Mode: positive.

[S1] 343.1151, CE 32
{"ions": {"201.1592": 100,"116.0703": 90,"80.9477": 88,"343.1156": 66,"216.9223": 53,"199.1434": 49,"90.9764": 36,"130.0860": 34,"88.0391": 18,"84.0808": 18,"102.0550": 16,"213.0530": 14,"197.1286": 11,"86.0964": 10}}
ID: Low-mass fragments fit 116.0703 C5H10NO2+, 102.0550 C4H8NO2+, 88.0391 C3H6NO2+, 86.0964 C5H12N+, 84.0808 C5H10N+. Possible markers: 84.0808 (lysine or pipecolate immonium). The spectrum may be mixed. Retention time: 1.3 min.

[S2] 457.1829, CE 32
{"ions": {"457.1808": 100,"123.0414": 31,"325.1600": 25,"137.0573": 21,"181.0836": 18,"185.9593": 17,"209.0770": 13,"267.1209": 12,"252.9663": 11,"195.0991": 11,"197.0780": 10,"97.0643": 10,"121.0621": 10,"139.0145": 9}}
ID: No annotation. The spectrum may be mixed. Retention time: 1.4 min.

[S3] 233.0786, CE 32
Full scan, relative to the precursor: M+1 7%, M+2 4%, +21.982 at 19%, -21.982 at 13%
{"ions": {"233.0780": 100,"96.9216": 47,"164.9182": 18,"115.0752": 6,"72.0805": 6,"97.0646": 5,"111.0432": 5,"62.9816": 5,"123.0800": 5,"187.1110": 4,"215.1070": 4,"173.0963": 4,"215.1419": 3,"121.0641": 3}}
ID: Best ion formula, uncertain: C11H14NaO4+. The call may need more than this one scan. Retention time: 1.4 min.

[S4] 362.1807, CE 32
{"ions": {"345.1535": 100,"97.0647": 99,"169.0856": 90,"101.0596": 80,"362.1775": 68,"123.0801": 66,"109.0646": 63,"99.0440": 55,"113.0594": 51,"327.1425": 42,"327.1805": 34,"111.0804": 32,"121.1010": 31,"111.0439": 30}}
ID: Precursor loses NH3 to 345.1535, H2O + NH3 to 327.1425. Ranked ion formulas (unconfirmed): C16H28NO8+, score 0.89. The first would be C16H24O8 as [M+NH4]+. Assuming C16H28NO8+: fragments: 345.1535 C16H25O8+, 327.1425 C16H23O7+, 169.0856 C9H13O3+, 113.0594 C6H9O2+, 111.0804 C7H11O+, 111.0439 C6H7O2+, 109.0646 C7H9O+, 101.0596 C5H9O2+, 99.0440 C5H7O2+, 97.0647 C6H9O+. The spectrum may be mixed. Retention time: 1.5 min.

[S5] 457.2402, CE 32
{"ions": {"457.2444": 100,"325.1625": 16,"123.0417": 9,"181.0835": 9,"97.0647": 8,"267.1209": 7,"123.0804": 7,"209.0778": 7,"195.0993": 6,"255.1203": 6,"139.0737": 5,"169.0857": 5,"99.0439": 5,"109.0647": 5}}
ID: Unassigned. The spectrum may be mixed. Retention time: 1.5 min.

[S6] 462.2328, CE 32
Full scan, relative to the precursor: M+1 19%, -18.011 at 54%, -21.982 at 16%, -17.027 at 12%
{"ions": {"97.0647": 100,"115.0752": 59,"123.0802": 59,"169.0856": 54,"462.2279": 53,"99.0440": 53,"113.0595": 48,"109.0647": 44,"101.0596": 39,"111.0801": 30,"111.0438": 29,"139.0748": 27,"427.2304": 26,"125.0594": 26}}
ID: Ranked ion formulas (unconfirmed): C21H36NO10+, score 0.59. The first would be C21H32O10 as [M+NH4]+. Assuming C21H36NO10+: assigned ions: 169.0856 C9H13O3+, 139.0748 C8H11O2+, 125.0594 C7H9O2+, 115.0752 C6H11O2+, 113.0595 C6H9O2+, 111.0801 C7H11O+, 111.0438 C6H7O2+, 109.0647 C7H9O+, 101.0596 C5H9O2+, 99.0440 C5H7O2+, 97.0647 C6H9O+. Retention time: 1.5 min.

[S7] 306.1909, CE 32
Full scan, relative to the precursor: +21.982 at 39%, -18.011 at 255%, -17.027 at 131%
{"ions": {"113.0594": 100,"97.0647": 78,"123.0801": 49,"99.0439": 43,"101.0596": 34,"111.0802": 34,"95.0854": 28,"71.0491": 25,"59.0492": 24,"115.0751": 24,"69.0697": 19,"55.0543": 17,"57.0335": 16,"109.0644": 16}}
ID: Ion C14H28NO6+, likely [M+NH4]+ of C14H24O6; structure open. Retention time: 1.7 min.
Annotated peaks: 55.0543 C4H7+; 57.0335 C3H5O+; 59.0492 C3H7O+; 69.0697 C5H9+; 71.0491 C4H7O+; 95.0854 C7H11+; 97.0647 C6H9O+; 99.0439 C5H7O2+; 101.0596 C5H9O2+; 109.0644 C7H9O+; 111.0802 C7H11O+; 113.0594 C6H9O2+; 115.0751 C6H11O2+

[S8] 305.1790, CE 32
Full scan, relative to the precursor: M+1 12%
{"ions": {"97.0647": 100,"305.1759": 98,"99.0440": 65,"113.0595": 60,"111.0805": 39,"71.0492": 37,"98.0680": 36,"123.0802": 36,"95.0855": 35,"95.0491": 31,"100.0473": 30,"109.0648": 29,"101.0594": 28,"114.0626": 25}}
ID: Composition C14H26NO6+; not identified further. The selected precursor is its M+1 isotope peak. Retention time: 1.7 min.

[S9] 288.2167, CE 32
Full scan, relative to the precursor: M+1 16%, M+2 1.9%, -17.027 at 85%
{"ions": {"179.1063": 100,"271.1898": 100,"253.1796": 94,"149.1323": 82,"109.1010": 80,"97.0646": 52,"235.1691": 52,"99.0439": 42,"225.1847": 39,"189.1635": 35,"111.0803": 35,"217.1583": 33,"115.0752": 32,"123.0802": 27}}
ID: Ion C15H30NO4+, likely [M+NH4]+ of C15H26O4; structure open. Retention time: 1.8 min.
Annotated peaks: 97.0646 C6H9O+; 99.0439 C5H7O2+; 109.1010 C8H13+; 111.0803 C7H11O+; 115.0752 C6H11O2+; 149.1323 C11H17+; 189.1635 C14H21+ (loss of CH9NO4); 217.1583 C15H21O+ (loss of H9NO3); 225.1847 C14H25O2+ (loss of CH5NO2); 235.1691 C15H23O2+ (loss of 2 H2O + NH3); 253.1796 C15H25O3+ (loss of H2O + NH3); 271.1898 C15H27O4+ (loss of NH3)

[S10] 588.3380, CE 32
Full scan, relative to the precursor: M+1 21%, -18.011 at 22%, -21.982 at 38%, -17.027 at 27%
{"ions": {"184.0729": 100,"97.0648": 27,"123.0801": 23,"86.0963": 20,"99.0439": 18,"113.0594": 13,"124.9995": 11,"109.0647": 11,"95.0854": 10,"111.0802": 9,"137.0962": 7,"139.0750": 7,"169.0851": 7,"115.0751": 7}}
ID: Low-mass fragments fit 137.0962 C9H13O+, 95.0854 C7H11+, 86.0963 C5H12N+. Retention time: 2.0 min.

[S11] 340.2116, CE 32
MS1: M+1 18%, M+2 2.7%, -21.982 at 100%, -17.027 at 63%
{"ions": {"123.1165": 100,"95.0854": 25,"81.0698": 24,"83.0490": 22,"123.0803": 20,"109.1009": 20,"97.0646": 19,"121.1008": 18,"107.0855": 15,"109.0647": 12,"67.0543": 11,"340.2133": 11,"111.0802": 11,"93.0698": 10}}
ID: Ion C18H30NO5+, likely [M+NH4]+ of C18H26O5; structure open. Retention time: 2.4 min.
Annotated peaks: 67.0543 C5H7+; 81.0698 C6H9+; 83.0490 C5H7O+; 93.0698 C7H9+; 95.0854 C7H11+; 97.0646 C6H9O+; 107.0855 C8H11+; 109.0647 C7H9O+; 109.1009 C8H13+; 111.0802 C7H11O+; 340.2133 C18H30NO5+ (precursor)

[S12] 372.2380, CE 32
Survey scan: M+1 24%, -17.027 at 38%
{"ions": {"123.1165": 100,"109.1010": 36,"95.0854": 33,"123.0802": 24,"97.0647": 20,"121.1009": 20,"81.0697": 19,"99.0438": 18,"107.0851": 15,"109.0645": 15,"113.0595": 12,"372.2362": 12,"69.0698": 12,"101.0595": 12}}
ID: Best ion formula, uncertain: C19H34NO6+. Retention time: 2.4 min.
Annotated peaks: 69.0698 C5H9+; 81.0697 C6H9+; 95.0854 C7H11+; 97.0647 C6H9O+; 99.0438 C5H7O2+; 101.0595 C5H9O2+; 107.0851 C8H11+; 109.0645 C7H9O+; 109.1010 C8H13+; 113.0595 C6H9O2+; 372.2362 C19H34NO6+ (precursor)

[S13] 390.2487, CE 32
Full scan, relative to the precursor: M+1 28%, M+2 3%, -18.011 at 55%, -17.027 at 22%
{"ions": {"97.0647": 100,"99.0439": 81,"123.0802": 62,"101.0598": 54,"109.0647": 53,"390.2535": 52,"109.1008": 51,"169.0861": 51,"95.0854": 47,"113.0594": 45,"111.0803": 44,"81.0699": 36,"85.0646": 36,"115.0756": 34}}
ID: Ranked ion formulas (unconfirmed): C19H36NO7+, score 0.80. Assuming C19H36NO7+: fragment formulas: 169.0861 C9H13O3+, 115.0756 C6H11O2+, 113.0594 C6H9O2+, 111.0803 C7H11O+, 109.1008 C8H13+, 109.0647 C7H9O+, 101.0598 C5H9O2+, 99.0439 C5H7O2+, 97.0647 C6H9O+, 95.0854 C7H11+, 85.0646 C5H9O+, 81.0699 C6H9+. Retention time: 2.8 min.

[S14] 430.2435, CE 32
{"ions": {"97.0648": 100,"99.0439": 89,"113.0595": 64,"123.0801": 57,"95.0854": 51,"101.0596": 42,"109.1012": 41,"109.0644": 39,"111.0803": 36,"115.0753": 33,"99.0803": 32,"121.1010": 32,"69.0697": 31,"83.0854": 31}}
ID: Best ion formula, uncertain: C21H36NO8+. The call may need more than this one scan. The spectrum may be mixed. Retention time: 2.8 min.
Annotated peaks: 69.0697 C5H9+; 83.0854 C6H11+; 95.0854 C7H11+; 97.0648 C6H9O+; 99.0439 C5H7O2+; 99.0803 C6H11O+; 101.0596 C5H9O2+; 109.0644 C7H9O+; 109.1012 C8H13+; 111.0803 C7H11O+; 113.0595 C6H9O2+; 115.0753 C6H11O2+

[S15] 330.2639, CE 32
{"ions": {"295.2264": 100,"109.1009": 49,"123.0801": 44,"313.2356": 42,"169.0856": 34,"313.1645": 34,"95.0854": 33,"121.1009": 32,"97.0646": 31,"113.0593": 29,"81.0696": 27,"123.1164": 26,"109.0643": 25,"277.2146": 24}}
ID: Ion C18H36NO4+, likely [M+NH4]+ of C18H32O4; structure open. The spectrum may be mixed. Retention time: 2.9 min.
Annotated peaks: 81.0696 C6H9+; 95.0854 C7H11+; 97.0646 C6H9O+; 109.0643 C7H9O+; 109.1009 C8H13+; 113.0593 C6H9O2+; 169.0856 C9H13O3+; 277.2146 C18H29O2+ (loss of 2 H2O + NH3); 295.2264 C18H31O3+ (loss of H2O + NH3); 313.2356 C18H33O4+ (loss of NH3)

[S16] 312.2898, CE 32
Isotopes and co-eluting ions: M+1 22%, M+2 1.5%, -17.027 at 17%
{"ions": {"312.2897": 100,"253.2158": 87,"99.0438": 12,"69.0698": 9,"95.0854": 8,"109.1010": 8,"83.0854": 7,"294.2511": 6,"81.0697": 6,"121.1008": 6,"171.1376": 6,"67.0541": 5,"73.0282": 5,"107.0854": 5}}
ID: Ion C19H38NO2+, likely [M]+ of C19H38NO2; structure open. Likely class: Organonitrogen compounds. Retention time: 3.2 min.
Annotated peaks: 67.0541 C5H7+; 69.0698 C5H9+; 73.0282 C3H5O2+; 81.0697 C6H9+; 83.0854 C6H11+; 95.0854 C7H11+; 99.0438 C5H7O2+; 107.0854 C8H11+; 109.1010 C8H13+; 171.1376 C10H19O2+; 253.2158 C16H29O2+ (loss of C3H9N); 312.2897 C19H38NO2+ (precursor)

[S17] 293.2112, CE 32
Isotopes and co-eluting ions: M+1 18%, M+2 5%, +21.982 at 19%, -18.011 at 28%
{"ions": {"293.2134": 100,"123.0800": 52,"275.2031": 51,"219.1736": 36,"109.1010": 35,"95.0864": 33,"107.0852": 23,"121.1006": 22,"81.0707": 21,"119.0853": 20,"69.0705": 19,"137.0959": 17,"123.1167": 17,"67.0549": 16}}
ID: Low-mass fragments fit 119.0853 C9H11+, 109.1010 C8H13+, 107.0852 C8H11+, 81.0707 C6H9+, 69.0705 C5H9+, 67.0549 C5H7+. Retention time: 3.2 min.

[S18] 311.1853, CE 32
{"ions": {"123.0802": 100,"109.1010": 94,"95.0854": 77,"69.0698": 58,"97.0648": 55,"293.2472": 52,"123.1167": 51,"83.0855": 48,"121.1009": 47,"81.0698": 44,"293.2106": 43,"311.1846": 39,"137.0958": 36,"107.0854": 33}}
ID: Best ion formula, uncertain: C17H27O5+. The call may need more than this one scan. The spectrum may be mixed. Retention time: 3.4 min.
Annotated peaks: 69.0698 C5H9+; 81.0698 C6H9+; 83.0855 C6H11+; 95.0854 C7H11+; 97.0648 C6H9O+; 107.0854 C8H11+; 109.1010 C8H13+; 137.0958 C9H13O+; 311.1846 C17H27O5+ (precursor)

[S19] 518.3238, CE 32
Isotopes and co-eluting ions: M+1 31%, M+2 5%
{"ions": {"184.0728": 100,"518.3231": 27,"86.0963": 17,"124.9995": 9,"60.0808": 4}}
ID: Ion C26H49NO7P+, likely [M+H]+ of C26H48NO7P; structure open. Likely class: Glycerophospholipids. Retention time: 3.5 min.
Annotated peaks: 86.0963 C5H12N+; 124.9995 C2H6O4P+; 184.0728 C5H15NO4P+; 518.3231 C26H49NO7P+ (precursor)

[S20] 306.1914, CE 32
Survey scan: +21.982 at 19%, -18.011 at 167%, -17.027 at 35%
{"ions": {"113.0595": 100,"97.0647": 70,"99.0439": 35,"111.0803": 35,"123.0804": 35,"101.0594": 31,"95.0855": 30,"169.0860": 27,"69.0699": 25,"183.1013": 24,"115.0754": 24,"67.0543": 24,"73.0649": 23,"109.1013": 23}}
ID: Ion C14H28NO6+, likely [M+NH4]+ of C14H24O6; structure open. Retention time: 3.7 min.
Annotated peaks: 67.0543 C5H7+; 69.0699 C5H9+; 73.0649 C4H9O+; 95.0855 C7H11+; 97.0647 C6H9O+; 99.0439 C5H7O2+; 101.0594 C5H9O2+; 109.1013 C8H13+; 111.0803 C7H11O+; 113.0595 C6H9O2+; 115.0754 C6H11O2+

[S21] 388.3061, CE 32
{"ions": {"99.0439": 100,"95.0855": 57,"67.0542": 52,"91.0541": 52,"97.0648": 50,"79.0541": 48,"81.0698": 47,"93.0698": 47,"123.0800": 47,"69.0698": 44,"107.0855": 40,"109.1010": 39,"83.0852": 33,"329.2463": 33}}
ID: Best ion formula, uncertain: C21H42NO5+. The spectrum may be mixed. Retention time: 3.8 min.
Annotated peaks: 67.0542 C5H7+; 69.0698 C5H9+; 79.0541 C6H7+; 81.0698 C6H9+; 83.0852 C6H11+; 91.0541 C7H7+; 93.0698 C7H9+; 95.0855 C7H11+; 97.0648 C6H9O+; 99.0439 C5H7O2+; 107.0855 C8H11+; 109.1010 C8H13+

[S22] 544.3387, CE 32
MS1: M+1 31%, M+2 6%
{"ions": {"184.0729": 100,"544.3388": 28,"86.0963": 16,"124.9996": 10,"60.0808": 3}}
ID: A weak lead: LPC 20:4, C28H50NO7P, [M+H]+. Retention time: 4.2 min.
Annotated peaks: 86.0963 C5H12N+; 124.9996 C2H6O4P+; 184.0729 C5H15NO4P+; 544.3388 C28H51NO7P+ (precursor)

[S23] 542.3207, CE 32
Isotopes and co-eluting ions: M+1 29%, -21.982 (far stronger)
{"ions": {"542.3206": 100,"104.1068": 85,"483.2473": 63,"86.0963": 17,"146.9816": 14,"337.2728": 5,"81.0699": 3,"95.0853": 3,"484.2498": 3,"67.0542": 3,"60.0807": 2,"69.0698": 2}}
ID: Ion C26H50NNaO7P+, likely [M+Na]+ of C26H50NO7P; structure open. Likely class: Glycerophospholipids. Retention time: 4.5 min.
Annotated peaks: 86.0963 C5H12N+; 104.1068 C5H14NO+; 146.9816 C2H5NaO4P+; 483.2473 C23H41NaO7P+ (loss of C3H9N); 542.3206 C26H50NNaO7P+ (precursor)

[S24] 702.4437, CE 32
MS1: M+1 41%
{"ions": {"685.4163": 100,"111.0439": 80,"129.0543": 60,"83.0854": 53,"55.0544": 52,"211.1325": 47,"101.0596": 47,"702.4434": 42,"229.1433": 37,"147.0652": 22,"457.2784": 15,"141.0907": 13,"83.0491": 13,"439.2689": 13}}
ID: Precursor loses NH3 to 685.4163. Ranked ion formulas (unconfirmed): C36H64NO12+, score 0.58. The first would be C36H60O12 as [M+NH4]+. Assuming C36H64NO12+: assigned ions: 685.4163 C36H61O12+, 457.2784 C24H41O8+, 439.2689 C24H39O7+, 229.1433 C12H21O4+, 211.1325 C12H19O3+, 147.0652 C6H11O4+, 141.0907 C8H13O2+, 129.0543 C6H9O3+, 111.0439 C6H7O2+, 101.0596 C5H9O2+, 83.0854 C6H11+, 83.0491 C5H7O+, 55.0544 C4H7+. Retention time: 4.6 min.

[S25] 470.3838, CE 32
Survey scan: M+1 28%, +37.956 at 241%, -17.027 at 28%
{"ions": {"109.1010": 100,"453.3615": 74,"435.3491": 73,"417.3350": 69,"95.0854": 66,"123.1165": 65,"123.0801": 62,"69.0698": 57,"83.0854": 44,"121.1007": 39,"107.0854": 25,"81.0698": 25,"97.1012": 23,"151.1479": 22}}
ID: Ion C27H52NO5+, likely [M+NH4]+ of C27H48O5; structure open. Retention time: 4.8 min.
Annotated peaks: 69.0698 C5H9+; 81.0698 C6H9+; 83.0854 C6H11+; 95.0854 C7H11+; 97.1012 C7H13+; 107.0854 C8H11+; 109.1010 C8H13+; 151.1479 C11H19+; 417.3350 C27H45O3+ (loss of 2 H2O + NH3)

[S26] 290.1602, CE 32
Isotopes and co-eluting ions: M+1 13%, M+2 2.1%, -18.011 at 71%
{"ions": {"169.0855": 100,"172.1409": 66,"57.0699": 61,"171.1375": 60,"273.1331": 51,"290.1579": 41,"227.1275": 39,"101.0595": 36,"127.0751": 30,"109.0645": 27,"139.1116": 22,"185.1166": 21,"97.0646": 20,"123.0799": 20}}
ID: Best ion formula, uncertain: C13H24NO6+. Retention time: 4.9 min.
Annotated peaks: 57.0699 C4H9+; 97.0646 C6H9O+; 101.0595 C5H9O2+; 109.0645 C7H9O+; 127.0751 C7H11O2+; 139.1116 C9H15O+; 169.0855 C9H13O3+; 171.1375 C10H19O2+; 185.1166 C10H17O3+; 227.1275 C12H19O4+ (loss of CH5NO2); 273.1331 C13H21O6+ (loss of NH3); 290.1579 C13H24NO6+ (precursor)

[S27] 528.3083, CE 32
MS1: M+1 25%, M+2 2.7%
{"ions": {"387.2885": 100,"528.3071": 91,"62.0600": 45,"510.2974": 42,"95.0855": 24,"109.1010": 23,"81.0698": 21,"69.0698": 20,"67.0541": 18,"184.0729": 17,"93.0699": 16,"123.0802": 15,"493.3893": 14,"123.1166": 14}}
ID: Best ion formula, uncertain: C27H47NO7P+. Likely class: Glycerophospholipids. Retention time: 5.1 min.
Annotated peaks: 62.0600 C2H8NO+; 67.0541 C5H7+; 69.0698 C5H9+; 81.0698 C6H9+; 93.0699 C7H9+; 95.0855 C7H11+; 109.1010 C8H13+; 184.0729 C5H15NO4P+; 387.2885 C25H39O3+; 510.2974 C27H45NO6P+ (loss of H2O); 528.3071 C27H47NO7P+ (precursor)

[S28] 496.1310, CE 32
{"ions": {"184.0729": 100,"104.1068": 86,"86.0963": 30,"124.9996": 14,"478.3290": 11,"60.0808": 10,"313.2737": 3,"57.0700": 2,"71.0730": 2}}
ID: Low-mass fragments fit 104.1068 C5H14NO+, 86.0963 C5H12N+, 60.0808 C3H10N+. Possible markers: 104.1068 (choline). The spectrum may be mixed. Retention time: 5.3 min.

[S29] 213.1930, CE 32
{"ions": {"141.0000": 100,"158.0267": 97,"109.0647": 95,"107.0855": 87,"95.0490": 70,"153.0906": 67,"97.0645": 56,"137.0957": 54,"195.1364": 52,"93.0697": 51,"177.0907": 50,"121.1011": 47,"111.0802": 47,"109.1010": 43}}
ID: No confident match or formula. Retention time: 5.3 min.

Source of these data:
Sample origin: Mus musculus
MS platform: Thermo Q Exactive HF hybrid Orbitrap
Medium: standard chow diet
Material: liver
Study: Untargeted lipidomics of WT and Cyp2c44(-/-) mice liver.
